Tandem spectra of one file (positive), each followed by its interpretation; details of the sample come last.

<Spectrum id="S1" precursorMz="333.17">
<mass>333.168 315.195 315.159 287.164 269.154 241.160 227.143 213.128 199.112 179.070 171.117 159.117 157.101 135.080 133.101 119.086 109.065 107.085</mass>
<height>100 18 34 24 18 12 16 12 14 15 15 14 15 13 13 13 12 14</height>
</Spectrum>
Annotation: Low-mass fragments fit 171.117 C13H15+, 119.086 C9H11+, 109.065 C7H9O+, 107.085 C8H11+. Retention 7.5 min.

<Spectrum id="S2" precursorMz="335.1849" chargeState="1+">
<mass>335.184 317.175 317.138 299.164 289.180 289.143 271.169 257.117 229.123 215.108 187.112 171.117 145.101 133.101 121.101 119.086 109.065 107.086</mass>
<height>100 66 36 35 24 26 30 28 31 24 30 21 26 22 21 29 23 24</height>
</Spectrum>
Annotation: Low-mass fragments fit 171.117 C13H15+, 121.101 C9H13+, 119.086 C9H11+, 107.086 C8H11+. Retention 7.5 min.

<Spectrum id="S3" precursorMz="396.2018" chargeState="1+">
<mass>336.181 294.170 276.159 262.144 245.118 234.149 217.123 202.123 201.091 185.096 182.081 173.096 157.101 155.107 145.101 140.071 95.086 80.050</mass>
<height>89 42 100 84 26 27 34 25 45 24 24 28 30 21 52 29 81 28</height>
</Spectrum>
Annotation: Low-mass fragments fit 155.107 C9H15O2+, 140.071 C7H10NO2+, 95.086 C7H11+, 80.050 C5H6N+. Retention 8.0 min.

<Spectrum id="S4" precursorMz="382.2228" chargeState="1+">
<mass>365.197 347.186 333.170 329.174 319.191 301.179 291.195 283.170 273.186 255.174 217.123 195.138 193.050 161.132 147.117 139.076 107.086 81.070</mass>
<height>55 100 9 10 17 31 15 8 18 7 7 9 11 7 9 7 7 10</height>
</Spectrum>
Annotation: Low-mass fragments fit 161.132 C12H17+, 147.117 C11H15+, 107.086 C8H11+, 81.070 C6H9+. Retention 8.0 min.

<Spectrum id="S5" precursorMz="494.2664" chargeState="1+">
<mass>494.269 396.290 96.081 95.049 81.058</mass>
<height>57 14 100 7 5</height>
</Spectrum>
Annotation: Low-mass fragments fit 96.081 C6H10N+, 95.049 C6H7O+. Retention 7.7 min.

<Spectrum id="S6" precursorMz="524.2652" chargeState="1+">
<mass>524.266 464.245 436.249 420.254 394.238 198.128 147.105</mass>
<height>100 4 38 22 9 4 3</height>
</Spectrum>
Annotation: Unassigned. Retention 8.1 min.

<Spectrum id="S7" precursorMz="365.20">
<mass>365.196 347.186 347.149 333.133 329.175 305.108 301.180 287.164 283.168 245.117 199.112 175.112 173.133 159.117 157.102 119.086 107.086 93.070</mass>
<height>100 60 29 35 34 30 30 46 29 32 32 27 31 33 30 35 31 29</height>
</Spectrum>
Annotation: Reads as calcium adduct ion (CaC16H36NO3Cl+). A better scan would help confirm this. Confidence 0.69. Retention 8.0 min.

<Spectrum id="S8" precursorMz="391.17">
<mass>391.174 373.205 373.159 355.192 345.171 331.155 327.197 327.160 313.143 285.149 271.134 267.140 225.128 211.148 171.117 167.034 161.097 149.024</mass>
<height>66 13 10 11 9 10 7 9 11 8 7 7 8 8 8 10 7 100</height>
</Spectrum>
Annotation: Reads as calcium adduct ion (CaC16H33NO5S+). Confidence 0.53. Retention 7.6 min.

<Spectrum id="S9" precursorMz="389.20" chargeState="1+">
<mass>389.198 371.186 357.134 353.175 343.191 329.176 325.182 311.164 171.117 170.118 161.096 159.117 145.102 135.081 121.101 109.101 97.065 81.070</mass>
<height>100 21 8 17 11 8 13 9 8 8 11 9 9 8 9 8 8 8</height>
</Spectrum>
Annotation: Low-mass fragments fit 171.117 C13H15+, 170.118 C9H16NO2+, 135.081 C9H11O+, 121.101 C9H13+, 109.101 C8H13+, 97.065 C6H9O+, 81.070 C6H9+. Retention 7.8 min.

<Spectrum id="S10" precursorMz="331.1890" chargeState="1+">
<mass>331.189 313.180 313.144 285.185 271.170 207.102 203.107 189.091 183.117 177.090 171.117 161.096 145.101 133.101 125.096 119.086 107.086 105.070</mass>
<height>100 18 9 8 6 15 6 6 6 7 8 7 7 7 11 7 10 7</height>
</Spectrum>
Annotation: Low-mass fragments fit 171.117 C13H15+, 125.096 C8H13O+, 119.086 C9H11+, 107.086 C8H11+, 105.070 C8H9+. Retention 8.1 min.

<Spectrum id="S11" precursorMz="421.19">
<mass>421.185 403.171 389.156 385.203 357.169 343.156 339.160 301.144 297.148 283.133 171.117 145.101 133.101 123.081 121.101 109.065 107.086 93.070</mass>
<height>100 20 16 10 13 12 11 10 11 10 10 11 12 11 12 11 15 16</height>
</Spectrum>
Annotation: Low-mass fragments fit 171.117 C13H15+, 123.081 C8H11O+, 121.101 C9H13+, 109.065 C7H9O+, 107.086 C8H11+, 93.070 C7H9+. Retention 8.0 min.

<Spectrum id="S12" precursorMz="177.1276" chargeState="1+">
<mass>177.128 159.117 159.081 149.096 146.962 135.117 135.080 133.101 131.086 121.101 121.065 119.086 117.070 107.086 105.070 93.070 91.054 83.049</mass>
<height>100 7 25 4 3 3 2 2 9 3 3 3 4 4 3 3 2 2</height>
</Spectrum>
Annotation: Low-mass fragments fit 135.117 C10H15+, 135.080 C9H11O+, 131.086 C10H11+, 121.101 C9H13+, 121.065 C8H9O+, 119.086 C9H11+, 117.070 C9H9+, 107.086 C8H11+, 105.070 C8H9+, 93.070 C7H9+, 91.054 C7H7+, 83.049 C5H7O+. Retention 7.9 min.

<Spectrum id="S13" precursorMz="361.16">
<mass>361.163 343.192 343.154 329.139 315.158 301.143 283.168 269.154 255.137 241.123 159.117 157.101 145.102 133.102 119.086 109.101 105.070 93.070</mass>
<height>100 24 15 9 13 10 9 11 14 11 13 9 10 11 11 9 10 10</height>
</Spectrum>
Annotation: Reads as calcium adduct ion (CaC15H31NO4S+). Confidence 0.52. Retention 8.1 min.

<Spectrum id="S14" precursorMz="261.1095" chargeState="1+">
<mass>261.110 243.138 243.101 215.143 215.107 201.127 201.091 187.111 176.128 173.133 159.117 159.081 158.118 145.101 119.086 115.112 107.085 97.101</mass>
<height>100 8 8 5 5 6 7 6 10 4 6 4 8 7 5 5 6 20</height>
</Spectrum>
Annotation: Low-mass fragments fit 158.118 C8H16NO2+, 119.086 C9H11+, 115.112 C7H15O+, 107.085 C8H11+, 97.101 C7H13+. Retention 7.5 min.

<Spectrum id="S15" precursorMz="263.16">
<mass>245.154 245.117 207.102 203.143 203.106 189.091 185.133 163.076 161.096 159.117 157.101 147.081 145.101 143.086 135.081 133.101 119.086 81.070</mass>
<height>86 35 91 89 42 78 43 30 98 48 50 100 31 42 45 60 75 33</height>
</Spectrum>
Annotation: Low-mass fragments fit 81.070 C6H9+. Retention 7.5 min.

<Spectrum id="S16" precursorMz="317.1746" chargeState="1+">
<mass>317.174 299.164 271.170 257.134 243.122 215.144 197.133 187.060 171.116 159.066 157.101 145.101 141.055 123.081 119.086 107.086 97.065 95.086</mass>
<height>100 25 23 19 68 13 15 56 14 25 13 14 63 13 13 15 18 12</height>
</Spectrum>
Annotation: Low-mass fragments fit 171.116 C13H15+, 141.055 C7H9O3+, 123.081 C8H11O+, 119.086 C9H11+, 107.086 C8H11+, 97.065 C6H9O+, 95.086 C7H11+. Retention 7.7 min.

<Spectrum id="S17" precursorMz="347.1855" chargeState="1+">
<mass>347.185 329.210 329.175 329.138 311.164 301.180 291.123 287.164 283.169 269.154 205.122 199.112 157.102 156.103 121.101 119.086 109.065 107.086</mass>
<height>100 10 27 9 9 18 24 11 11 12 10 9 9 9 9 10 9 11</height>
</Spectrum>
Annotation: Low-mass fragments fit 156.103 C8H14NO2+, 121.101 C9H13+, 119.086 C9H11+, 109.065 C7H9O+, 107.086 C8H11+. Retention 8.0 min.

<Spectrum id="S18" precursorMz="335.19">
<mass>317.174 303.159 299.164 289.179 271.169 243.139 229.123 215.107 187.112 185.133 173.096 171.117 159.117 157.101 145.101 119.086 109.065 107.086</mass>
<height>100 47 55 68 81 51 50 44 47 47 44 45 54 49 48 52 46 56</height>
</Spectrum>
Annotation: Reads as calcium adduct ion (CaC18H31O3+). Confidence 0.65. Retention 7.7 min.

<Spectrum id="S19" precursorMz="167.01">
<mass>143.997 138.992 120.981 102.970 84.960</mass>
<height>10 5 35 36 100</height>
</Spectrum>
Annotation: Reads as calcium adduct ion (CaC3H8N2O2Na+). Confidence 0.86. Retention 8.1 min.

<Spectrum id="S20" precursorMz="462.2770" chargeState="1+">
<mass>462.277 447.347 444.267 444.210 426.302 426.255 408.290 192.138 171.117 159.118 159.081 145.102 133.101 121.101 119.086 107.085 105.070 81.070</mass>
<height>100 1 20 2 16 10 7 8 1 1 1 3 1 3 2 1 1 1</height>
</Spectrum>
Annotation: Low-mass fragments fit 121.101 C9H13+, 119.086 C9H11+, 107.085 C8H11+, 105.070 C8H9+, 81.070 C6H9+. Retention 7.7 min.

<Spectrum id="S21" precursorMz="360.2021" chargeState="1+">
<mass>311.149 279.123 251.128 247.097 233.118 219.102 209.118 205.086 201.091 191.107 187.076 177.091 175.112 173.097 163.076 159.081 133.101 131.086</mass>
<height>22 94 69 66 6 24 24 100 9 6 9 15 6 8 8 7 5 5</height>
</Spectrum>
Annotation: Reads as calcium adduct ion (CaC12H33N4O4Na+). Confidence 0.62. Retention 7.8 min.

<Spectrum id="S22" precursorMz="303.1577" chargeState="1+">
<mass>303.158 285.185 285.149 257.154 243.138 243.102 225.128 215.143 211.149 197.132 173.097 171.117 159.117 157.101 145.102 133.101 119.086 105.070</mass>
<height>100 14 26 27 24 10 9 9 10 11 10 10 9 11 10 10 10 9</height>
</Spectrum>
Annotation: Low-mass fragments fit 171.117 C13H15+, 119.086 C9H11+, 105.070 C8H9+. Retention 7.8 min.

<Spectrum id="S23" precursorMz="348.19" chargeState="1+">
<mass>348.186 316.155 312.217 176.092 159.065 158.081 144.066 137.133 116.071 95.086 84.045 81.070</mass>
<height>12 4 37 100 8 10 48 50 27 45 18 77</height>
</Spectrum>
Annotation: Low-mass fragments fit 159.065 C7H11O4+, 158.081 C7H12NO3+, 144.066 C6H10NO3+, 137.133 C10H17+, 116.071 C5H10NO2+, 95.086 C7H11+, 84.045 C4H6NO+, 81.070 C6H9+. Possible markers: 84.045 (glutamate or glutamine fragment). Retention 7.5 min.

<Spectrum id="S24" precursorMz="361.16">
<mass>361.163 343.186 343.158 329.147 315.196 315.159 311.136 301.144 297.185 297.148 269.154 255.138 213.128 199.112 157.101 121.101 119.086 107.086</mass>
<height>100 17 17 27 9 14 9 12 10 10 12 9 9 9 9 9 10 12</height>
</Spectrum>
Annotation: Reads as calcium adduct ion (CaC15H31NO4S+). Confidence 0.56. Retention 7.6 min.

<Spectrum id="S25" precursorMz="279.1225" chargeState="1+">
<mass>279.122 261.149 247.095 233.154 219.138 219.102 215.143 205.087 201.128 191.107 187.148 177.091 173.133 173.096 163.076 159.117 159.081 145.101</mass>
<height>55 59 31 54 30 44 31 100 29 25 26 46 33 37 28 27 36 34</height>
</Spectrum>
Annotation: Low-mass fragments fit 173.133 C13H17+. Retention 7.8 min.

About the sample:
Source given for the study: environmental samples
Instrument: Q Exactive
Study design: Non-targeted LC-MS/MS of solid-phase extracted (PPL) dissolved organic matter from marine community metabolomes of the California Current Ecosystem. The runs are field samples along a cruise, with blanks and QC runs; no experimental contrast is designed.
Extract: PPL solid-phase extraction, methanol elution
Material: seawater dissolved organic matter
Latitude and longitude as deposited: 34.85 N, 121.53 W
Method: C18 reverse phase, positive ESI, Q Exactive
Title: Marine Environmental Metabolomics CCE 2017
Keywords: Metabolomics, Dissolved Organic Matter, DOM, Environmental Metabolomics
